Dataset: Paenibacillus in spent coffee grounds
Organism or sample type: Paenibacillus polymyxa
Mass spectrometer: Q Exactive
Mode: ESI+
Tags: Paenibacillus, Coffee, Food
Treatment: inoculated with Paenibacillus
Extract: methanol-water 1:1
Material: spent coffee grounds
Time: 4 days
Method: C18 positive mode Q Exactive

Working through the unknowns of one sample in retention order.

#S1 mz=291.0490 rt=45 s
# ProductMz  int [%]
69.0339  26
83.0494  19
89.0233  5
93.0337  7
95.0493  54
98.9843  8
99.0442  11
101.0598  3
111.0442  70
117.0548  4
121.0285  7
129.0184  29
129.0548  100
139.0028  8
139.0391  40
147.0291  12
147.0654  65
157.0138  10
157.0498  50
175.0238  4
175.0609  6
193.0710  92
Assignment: Likely formula C7H15O10P ([M+H]+, ion C7H16O10P+). (p = 0.73).
Structure candidates for C7H15O10P [M+H]+, most likely first: O=C(O)C(O)CC(O)C(O)C(O)COP(=O)(O)O (in silico) (15%); something else (85%)

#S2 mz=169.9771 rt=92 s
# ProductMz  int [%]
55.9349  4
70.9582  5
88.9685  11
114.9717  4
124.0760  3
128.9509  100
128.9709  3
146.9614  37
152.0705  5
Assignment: Likely inorganic or metal-containing ion. (p = 0.80)

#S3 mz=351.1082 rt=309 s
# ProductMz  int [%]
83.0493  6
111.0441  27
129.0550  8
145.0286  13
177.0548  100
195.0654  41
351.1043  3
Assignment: Tentatively 3-O-Feruloylquinic acid, COc1cc(C=CC(=O)OC2CC(O)(C(=O)O)CC(O)C2O)ccc1O or a related isomer (C17H20O9, [M+H-H2O]+). (p = 0.64).
Structure candidates, most likely first: 3-O-Feruloylquinic acid, COc1cc(C=CC(=O)OC2CC(O)(C(=O)O)CC(O)C2O)ccc1O as [M+H-H2O]+ (48%); COc1cc(C=CC(=O)OC2CC(C(=O)O)=CC(O)C2O)ccc1O as [M+H]+ (8%); 3-Feruloyl-1,5-quinolactone, COc1cc(C=CC(=O)OC2CC3(O)CC(OC3=O)C2O)ccc1O as [M+H]+ (7%); 4-Feruloylquinic acid, COc1cc(C=CC(=O)OC2C(O)CC(O)(C(=O)O)CC2O)ccc1O as [M+H-H2O]+ (5%); COc1cc(C=CC(=O)O)ccc1OC(=O)C1=CC(O)C(O)C(O)C1 as [M+H]+ (3%); something else (29%)

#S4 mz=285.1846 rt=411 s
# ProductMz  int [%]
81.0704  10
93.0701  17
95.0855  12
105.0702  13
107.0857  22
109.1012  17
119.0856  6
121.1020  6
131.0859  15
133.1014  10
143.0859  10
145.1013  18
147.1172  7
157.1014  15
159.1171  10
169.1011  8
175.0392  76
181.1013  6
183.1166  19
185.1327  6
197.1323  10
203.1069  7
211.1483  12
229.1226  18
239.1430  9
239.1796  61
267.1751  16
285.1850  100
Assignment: Ion formula C19H25O2+; adduct and structure open. (p = 1.00)

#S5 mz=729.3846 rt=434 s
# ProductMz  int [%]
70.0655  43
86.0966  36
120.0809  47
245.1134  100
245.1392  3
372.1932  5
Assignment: Fragments with one fitting formula: 120.0809 C8H10N+, 86.0966 C5H12N+, 70.0655 C4H8N+. Often a marker: 120.0809 (phenylalanine immonium), 86.0966 (leucine or isoleucine immonium), 70.0655 (proline immonium); isomers are possible.

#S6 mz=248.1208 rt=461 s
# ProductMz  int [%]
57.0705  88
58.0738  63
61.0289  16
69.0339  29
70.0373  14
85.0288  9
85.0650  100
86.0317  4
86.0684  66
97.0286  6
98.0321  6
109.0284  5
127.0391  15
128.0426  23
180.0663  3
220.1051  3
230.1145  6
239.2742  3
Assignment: Likely formula C11H20O7 ([M+H-H2O]+, ion C11H19O6+). The selected precursor is its M+1 isotope peak. (p = 0.74)

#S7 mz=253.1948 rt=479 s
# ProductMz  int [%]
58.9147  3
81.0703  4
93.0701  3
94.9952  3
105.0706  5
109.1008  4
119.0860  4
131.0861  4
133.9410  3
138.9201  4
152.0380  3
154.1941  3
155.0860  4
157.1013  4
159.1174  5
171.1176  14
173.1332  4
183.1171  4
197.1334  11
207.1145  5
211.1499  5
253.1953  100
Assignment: Best ion formula, uncertain: C19H25+. (p = 0.76)

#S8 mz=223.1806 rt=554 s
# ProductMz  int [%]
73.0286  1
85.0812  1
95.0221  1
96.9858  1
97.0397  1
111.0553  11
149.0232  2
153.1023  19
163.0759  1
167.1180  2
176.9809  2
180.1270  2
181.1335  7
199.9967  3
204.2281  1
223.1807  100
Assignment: Likely formula C13H22N2O ([M+H]+, ion C13H23N2O+). (p = 0.87)

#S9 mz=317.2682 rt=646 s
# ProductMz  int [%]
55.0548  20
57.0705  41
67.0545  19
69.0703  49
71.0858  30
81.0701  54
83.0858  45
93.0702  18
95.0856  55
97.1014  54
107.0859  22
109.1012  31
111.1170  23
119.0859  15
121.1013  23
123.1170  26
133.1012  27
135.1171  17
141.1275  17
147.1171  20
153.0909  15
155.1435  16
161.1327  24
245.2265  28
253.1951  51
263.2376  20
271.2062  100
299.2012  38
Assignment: Ion formula C18H37O4+; adduct and structure open. Class: Fatty Acyls. (p = 1.00)
